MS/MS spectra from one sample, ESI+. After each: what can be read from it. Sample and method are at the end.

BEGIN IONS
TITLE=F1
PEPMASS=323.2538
97.1007 7 C7H13+
109.1078 6
147.0786 7
165.1279 9 C11H17O+
181.1550 8
203.1381 8
213.1821 8
217.1414 7
224.1504 8
235.1713 7 C15H23O2+ (loss of C5H12O)
277.2169 65 C18H29O2+ (loss of C2H6O)
307.2579 7
321.2409 30
323.2582 100 precursor
END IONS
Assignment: Ion formula probably C20H35O3+. Estimated probability 0.55. RT 433 s.

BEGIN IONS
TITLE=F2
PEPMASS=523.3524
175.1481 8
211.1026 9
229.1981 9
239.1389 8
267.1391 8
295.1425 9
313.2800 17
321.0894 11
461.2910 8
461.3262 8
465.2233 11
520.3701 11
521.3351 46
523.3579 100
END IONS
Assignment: Ion formula probably C28H52NaO7+. Another ion of the same compound would help confirm this. RT 460 s.

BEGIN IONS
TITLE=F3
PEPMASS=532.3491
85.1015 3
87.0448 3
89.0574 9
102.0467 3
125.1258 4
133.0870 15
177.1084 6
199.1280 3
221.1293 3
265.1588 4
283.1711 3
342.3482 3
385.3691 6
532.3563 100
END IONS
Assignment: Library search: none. No formula scored well. Small ions: 87.0448 C4H7O2+, 85.1015 C6H13+. RT 488 s.

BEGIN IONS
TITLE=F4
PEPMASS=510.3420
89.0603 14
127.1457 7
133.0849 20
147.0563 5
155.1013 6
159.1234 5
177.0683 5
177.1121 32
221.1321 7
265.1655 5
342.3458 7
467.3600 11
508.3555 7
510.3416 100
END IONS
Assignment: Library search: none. No formula scored well. Small ions: 89.0603 C4H9O2+. RT 489 s.

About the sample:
Sample origin: Mus musculus
Mass spectrometer: maXis
Preparation in this study: Mouse samples and SA113 culture extracts (EtOAc/CHCl3 or MeOH) analysed by LC-MS on a maXis qTOF instrument.
Group: G1
Study: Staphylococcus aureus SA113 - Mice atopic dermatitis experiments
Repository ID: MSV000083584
